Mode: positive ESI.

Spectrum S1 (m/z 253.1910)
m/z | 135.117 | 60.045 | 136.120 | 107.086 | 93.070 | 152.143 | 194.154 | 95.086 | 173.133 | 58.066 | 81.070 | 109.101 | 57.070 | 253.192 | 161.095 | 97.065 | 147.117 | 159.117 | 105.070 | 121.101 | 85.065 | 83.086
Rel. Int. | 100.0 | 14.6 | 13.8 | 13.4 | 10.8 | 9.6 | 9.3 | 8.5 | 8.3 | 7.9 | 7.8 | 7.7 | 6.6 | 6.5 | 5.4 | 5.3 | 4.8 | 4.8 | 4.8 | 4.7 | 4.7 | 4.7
annotation | - | C2H6NO+ | - | C8H11+ | C7H9+ | C10H18N+ | C12H20NO+ | C7H11+ | - | C3H8N+ | C6H9+ | C8H13+ | C4H9+ | C14H25N2O2+ (precursor) | - | C6H9O+ | - | - | C8H9+ | - | C5H9O+ | C6H11+
Result: Ion formula probably C14H25N2O2+. (p = 0.53). RT 3.1 min.

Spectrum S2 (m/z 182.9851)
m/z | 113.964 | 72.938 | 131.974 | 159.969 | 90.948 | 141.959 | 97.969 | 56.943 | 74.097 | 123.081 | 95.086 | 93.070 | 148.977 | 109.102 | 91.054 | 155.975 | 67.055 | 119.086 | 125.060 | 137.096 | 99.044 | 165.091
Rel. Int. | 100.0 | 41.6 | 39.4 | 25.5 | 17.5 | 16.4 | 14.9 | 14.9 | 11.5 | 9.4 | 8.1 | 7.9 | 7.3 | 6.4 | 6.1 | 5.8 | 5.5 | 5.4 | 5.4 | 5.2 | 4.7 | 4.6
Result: Reads as inorganic or metal-containing ion. A better scan would help confirm this. (p = 0.78). RT 3.2 min.

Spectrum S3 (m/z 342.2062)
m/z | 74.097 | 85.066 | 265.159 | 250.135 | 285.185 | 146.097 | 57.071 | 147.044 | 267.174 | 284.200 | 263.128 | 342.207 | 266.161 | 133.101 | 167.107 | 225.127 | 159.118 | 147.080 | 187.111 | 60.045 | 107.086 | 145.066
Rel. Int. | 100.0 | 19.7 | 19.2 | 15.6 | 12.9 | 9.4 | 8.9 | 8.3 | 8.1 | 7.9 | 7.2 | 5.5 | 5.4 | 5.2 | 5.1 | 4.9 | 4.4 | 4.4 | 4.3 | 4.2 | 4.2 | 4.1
annotation | C4H12N+ | C5H9O+ | C19H21O+ | C18H18O+• | C19H25O2+ | C10H12N+ | C4H9+ | C9H7O2+ | C19H23O+ | C19H26NO+ | - | C21H28NO3+ (precursor) | - | - | C10H15O2+ | C16H17O+ | - | C10H11O+ | - | C2H6NO+ | C8H11+ | -
Result: Ion formula probably C21H28NO3+. (p = 0.77). RT 3.2 min.

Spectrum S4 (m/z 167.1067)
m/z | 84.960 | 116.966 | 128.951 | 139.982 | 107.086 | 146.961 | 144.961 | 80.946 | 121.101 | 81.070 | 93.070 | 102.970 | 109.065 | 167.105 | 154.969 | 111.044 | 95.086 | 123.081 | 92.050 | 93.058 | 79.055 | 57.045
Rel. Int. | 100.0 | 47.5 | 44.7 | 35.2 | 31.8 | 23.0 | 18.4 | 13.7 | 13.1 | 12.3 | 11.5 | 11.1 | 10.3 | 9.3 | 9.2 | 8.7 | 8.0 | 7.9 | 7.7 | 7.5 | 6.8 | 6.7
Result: Likely formula C10H14O2 ([M+H]+, ion C10H15O2+). Some main peaks are unassigned, so the spectrum may be mixed. RT 3.2 min.

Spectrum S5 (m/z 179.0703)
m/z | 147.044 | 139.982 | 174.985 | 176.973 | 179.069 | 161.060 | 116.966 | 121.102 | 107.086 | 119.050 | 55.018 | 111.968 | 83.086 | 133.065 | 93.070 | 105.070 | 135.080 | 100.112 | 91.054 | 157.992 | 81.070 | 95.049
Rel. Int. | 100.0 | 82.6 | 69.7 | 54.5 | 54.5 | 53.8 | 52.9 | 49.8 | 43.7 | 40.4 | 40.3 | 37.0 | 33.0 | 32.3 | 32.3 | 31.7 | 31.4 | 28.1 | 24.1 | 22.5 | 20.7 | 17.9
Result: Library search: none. No confident formula. Mass differences fit H2O to 161.060, CH4O to 147.044, CH2O2 to 133.065, C2H4O2 to 119.050. Small ions: 135.080 C9H11O+, 133.065 C9H9O+, 107.086 C8H11+, 105.070 C8H9+, 100.112 C6H14N+, 95.049 C6H7O+, 93.070 C7H9+, 91.054 C7H7+, 83.086 C6H11+, 81.070 C6H9+. Commonly read as 91.054 (benzyl or tropylium), though other structures fit. RT 3.2 min.

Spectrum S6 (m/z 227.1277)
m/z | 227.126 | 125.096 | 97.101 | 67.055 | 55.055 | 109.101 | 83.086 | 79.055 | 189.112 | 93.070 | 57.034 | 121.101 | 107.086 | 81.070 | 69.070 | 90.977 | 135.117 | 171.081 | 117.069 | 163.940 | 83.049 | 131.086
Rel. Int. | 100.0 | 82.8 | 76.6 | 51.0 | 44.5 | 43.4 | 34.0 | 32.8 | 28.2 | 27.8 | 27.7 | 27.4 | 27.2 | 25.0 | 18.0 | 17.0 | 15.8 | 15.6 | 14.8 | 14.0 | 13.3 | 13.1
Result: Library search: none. Tentative formulas, best first: C12H19O4+, score 0.76. If right, neutral C12H18O4, [M+H]+. If C12H19O4+: main product ions: 189.112 C9H17O4+, 125.096 C8H13O+, 117.069 C9H9+, 109.101 C8H13+, 107.086 C8H11+, 97.101 C7H13+, 93.070 C7H9+, 83.086 C6H11+, 83.049 C5H7O+, 81.070 C6H9+, 79.055 C6H7+, 69.070 C5H9+, 67.055 C5H7+, 57.034 C3H5O+, 55.055 C4H7+. Mass differences fit C6H10O4 to 81.070. RT 3.2 min.

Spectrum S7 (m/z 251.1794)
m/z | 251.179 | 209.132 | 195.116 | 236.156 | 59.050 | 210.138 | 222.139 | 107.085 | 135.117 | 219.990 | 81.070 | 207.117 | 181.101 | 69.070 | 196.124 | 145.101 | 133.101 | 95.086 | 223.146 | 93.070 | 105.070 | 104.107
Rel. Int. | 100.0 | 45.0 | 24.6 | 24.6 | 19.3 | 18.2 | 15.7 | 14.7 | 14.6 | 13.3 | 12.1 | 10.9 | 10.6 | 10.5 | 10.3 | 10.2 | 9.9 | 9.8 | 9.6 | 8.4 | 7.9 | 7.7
annotation | C19H23+ (precursor) | C16H17+ | C15H15+ | C18H20+• | - | - | - | C8H11+ | - | - | C6H9+ | C16H15+ | C14H13+ | C5H9+ | C15H16+• | - | - | C7H11+ | - | C7H9+ | C8H9+ | -
Result: Ion formula probably C19H23+. (p = 0.60). RT 3.3 min.

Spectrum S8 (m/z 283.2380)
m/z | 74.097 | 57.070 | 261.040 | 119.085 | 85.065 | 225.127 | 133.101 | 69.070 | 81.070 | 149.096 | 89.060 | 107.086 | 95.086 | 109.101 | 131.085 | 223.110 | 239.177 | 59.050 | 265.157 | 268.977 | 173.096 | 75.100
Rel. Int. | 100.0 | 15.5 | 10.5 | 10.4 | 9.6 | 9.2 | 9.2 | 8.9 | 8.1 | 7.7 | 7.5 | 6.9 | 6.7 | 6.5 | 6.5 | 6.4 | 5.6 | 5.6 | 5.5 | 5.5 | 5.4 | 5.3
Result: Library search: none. No confident formula. Small ions: 119.085 C9H11+, 109.101 C8H13+, 107.086 C8H11+, 95.086 C7H11+, 89.060 C4H9O2+, 85.065 C5H9O+, 81.070 C6H9+, 59.050 C3H7O+. RT 3.3 min.

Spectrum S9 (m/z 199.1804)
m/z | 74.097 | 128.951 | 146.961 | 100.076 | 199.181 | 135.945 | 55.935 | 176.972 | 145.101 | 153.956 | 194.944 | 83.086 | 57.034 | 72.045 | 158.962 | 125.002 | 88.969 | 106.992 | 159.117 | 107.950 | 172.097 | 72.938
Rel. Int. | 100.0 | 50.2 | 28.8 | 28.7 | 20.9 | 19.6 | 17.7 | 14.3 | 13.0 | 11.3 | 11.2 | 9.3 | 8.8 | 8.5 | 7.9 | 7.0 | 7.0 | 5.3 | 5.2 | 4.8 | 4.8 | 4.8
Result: Ion formula probably C11H23N2O+. This spectrum alone may not be enough to confirm it. Some main peaks are unassigned, so the spectrum may be mixed. RT 3.3 min.

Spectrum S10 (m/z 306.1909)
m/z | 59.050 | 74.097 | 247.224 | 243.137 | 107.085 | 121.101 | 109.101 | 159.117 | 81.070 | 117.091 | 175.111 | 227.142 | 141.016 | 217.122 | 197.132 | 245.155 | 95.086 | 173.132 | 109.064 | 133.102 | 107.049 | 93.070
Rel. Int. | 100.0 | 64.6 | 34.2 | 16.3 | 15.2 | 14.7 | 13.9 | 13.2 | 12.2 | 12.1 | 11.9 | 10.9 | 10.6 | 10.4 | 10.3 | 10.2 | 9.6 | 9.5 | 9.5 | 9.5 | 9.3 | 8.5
annotation | C3H7O+ | C4H12N+ | - | - | C8H11+ | - | C8H13+ | - | C6H9+ | C6H13O2+ | C12H15O+ | - | - | C14H17O2+ | - | - | C7H11+ | - | C7H9O+ | - | C7H7O+ | C7H9+
Result: Ion formula probably C14H28NO6+. (p = 0.63). RT 3.3 min.

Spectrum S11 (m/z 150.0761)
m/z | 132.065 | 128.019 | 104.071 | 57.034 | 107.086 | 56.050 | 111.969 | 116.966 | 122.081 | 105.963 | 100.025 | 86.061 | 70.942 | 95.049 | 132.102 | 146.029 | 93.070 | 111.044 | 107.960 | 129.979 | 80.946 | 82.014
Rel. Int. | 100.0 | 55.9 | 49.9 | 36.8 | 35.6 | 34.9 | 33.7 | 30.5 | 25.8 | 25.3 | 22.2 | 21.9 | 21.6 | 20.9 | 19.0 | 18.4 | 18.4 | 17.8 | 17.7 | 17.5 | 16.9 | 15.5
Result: Likely formula C5H11NO4 ([M+H]+, ion C5H12NO4+). Some main peaks are unassigned, so the spectrum may be mixed. RT 3.3 min.

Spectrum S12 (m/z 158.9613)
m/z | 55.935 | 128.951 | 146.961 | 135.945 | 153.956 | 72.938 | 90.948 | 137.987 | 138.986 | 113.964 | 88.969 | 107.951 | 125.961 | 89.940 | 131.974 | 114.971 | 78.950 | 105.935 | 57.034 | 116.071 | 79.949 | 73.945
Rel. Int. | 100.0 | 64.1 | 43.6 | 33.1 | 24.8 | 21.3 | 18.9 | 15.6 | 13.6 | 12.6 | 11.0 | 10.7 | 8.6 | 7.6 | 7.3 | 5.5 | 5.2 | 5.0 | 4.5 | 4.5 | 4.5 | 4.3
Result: Reads as inorganic or metal-containing ion. (p = 0.80). RT 3.3 min.

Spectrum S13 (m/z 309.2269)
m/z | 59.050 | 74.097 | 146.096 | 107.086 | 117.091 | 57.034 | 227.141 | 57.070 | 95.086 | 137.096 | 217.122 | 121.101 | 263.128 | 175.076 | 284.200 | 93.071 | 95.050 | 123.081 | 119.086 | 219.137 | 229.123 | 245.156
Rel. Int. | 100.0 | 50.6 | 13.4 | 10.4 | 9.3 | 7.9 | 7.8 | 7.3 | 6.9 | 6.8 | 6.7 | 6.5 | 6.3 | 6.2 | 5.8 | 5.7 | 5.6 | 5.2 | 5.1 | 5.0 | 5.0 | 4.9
annotation | C3H7O+ | - | - | C8H11+ | C6H13O2+ | C3H5O+ | - | C4H9+ | C7H11+ | C9H13O+ | - | - | - | - | - | C7H9+ | C6H7O+ | C8H11O+ | C9H11+ | - | - | -
Result: [M+H]+ of C15H32O6; a weak lead is PPG (5), CC(O)COC(C)COC(C)COC(C)COC(C)CO or something close to it. (p = 0.58). RT 3.3 min.
Possible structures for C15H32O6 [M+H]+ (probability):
- 43% PPG (5), CC(O)COC(C)COC(C)COC(C)COC(C)CO
- 4% CC(O)COC(C)COCC(C)OCC(C)OCC(C)O
- 4% 2-[2-(2-hydroxypropoxy)propoxy]-7-methyloctane-1,5,7-triol, CC(O)COC(C)COC(CO)CCC(O)CC(C)(C)O
- 49% something else

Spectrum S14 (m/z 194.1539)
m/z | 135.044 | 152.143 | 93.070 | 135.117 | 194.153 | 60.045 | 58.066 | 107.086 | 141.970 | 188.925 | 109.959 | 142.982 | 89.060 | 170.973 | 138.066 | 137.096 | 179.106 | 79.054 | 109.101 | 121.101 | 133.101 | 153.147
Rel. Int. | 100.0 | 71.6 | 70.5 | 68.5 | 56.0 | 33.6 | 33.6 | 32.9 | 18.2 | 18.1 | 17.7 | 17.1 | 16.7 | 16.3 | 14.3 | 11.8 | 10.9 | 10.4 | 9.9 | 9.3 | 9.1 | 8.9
annotation | - | C10H18N+ | C7H9+ | - | C12H20NO+ (precursor) | C2H6NO+ | C3H8N+ | C8H11+ | - | - | - | - | - | - | - | C9H13O+ | - | C6H7+ | C8H13+ | - | - | -
Result: The ion is C12H20NO+. (p = 0.96). RT 3.3 min.

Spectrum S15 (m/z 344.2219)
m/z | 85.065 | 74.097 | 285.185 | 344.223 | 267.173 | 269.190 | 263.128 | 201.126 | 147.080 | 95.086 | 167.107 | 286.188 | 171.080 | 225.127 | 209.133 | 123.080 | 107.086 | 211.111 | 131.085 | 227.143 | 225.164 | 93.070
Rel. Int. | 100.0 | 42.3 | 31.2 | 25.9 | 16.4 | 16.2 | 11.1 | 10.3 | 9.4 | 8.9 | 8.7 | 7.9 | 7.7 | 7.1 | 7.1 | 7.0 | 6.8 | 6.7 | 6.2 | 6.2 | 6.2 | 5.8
annotation | C5H9O+ | C4H12N+ | C19H25O2+ | C21H30NO3+ (precursor) | - | C19H25O+ | - | - | C10H11O+ | C7H11+ | C10H15O2+ | - | C12H11O+ | C16H17O+ | C16H17+ | C8H11O+ | C8H11+ | C15H15O+ | - | C16H19O+ | C17H21+ | C7H9+
Result: Ion formula probably C21H30NO3+. (p = 0.65). RT 3.4 min.

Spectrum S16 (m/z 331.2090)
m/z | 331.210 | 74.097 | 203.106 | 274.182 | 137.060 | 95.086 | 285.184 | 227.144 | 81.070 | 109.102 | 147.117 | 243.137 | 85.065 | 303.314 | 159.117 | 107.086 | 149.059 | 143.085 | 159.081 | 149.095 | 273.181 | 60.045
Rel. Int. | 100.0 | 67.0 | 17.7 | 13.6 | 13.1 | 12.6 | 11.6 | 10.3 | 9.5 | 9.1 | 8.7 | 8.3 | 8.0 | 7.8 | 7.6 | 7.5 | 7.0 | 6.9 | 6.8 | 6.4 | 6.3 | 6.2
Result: The ion is C15H32NaO6+. Another ion of the same compound would help confirm this. RT 3.4 min.

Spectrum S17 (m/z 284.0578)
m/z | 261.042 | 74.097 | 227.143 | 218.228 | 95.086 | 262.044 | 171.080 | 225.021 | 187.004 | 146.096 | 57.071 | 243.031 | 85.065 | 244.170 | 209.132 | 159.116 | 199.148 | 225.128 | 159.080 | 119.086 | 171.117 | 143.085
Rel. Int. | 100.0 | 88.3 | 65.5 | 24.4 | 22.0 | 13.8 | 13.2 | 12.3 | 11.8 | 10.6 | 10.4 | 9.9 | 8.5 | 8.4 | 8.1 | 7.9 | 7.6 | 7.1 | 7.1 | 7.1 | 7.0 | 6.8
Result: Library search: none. No confident formula. Small ions: 146.096 C10H12N+, 119.086 C9H11+, 95.086 C7H11+, 85.065 C5H9O+. RT 3.4 min.

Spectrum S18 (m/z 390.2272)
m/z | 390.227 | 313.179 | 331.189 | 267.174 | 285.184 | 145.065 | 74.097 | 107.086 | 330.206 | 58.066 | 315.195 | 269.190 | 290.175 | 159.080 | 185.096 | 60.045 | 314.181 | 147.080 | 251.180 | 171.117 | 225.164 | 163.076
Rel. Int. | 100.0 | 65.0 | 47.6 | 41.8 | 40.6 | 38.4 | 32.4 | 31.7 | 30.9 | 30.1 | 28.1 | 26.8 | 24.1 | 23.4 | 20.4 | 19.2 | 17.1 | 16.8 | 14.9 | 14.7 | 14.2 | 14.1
annotation | C22H32NO5+ (precursor) | C20H25O3+ | - | C19H23O+ | C19H25O2+ | C10H9O+ | C4H12N+ | C8H11+ | C20H28NO3+ | C3H8N+ | C20H27O3+ | C19H25O+ | C17H24NO3+ | C11H11O+ | C13H13O+ | C2H6NO+ | - | C10H11O+ | C19H23+ | - | C17H21+ | C10H11O2+
Result: Ion formula probably C22H32NO5+. (p = 0.67). RT 3.4 min.

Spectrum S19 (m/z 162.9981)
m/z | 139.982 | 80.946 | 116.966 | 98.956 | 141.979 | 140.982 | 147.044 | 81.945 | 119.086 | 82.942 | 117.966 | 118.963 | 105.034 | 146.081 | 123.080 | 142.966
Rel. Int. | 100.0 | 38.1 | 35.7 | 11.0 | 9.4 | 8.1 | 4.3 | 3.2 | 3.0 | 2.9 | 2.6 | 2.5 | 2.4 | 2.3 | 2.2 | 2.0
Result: Reads as inorganic or metal-containing ion. (p = 0.80). RT 3.4 min.

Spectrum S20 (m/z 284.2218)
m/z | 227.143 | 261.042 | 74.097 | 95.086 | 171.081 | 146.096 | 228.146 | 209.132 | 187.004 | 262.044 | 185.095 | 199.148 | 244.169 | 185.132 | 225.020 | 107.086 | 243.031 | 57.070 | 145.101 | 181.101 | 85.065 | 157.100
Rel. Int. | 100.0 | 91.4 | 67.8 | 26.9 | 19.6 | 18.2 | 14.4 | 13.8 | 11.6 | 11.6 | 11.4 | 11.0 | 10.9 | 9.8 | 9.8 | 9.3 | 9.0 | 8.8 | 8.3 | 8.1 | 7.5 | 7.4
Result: Ion formula probably C16H30NO3+. Some main peaks are unassigned, so the spectrum may be mixed. RT 3.4 min.

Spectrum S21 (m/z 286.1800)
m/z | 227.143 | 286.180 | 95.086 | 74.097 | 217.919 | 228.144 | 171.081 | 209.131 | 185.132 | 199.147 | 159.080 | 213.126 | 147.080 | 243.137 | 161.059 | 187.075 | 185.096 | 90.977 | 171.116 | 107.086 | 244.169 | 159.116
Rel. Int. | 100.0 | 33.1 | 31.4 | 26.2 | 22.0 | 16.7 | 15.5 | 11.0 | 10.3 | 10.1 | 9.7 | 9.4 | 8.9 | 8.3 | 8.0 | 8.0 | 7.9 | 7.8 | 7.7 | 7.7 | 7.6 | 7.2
annotation | C16H19O+ | C18H24NO2+ (precursor) | C7H11+ | C4H12N+ | - | - | C12H11O+ | - | C14H17+ | C15H19+ | C11H11O+ | - | C10H11O+ | - | C10H9O2+ | C12H11O2+ | C13H13O+ | - | - | C8H11+ | C16H22NO+ | -
Result: Likely formula C18H23NO2 ([M+H]+, ion C18H24NO2+). (p = 0.74). RT 3.4 min.

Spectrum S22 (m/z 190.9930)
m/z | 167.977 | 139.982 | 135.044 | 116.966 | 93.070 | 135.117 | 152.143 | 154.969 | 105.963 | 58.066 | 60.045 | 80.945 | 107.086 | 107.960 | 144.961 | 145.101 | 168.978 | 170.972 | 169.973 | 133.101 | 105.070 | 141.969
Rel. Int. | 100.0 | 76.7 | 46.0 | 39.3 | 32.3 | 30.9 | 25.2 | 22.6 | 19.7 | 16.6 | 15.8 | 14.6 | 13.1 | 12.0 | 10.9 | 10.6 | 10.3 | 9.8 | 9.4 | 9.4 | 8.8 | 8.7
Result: Reads as inorganic or metal-containing ion. (p = 0.80). RT 3.4 min.

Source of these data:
Source given for the study: environmental samples
Acquired on: Q Exactive HF
Preparation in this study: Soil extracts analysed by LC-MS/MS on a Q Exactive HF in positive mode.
Study design: Non-targeted LC-MS/MS profiling of the soil metabolome from a forest, sampled. The runs are soil samples with blanks and pooled QC; no treatment groups are defined.
Material: forest soil
Method: positive mode LC-MS/MS, Q Exactive HF
Setting: forest
Title: Tuebingen Forest Soil Meta-Metabolome
MassIVE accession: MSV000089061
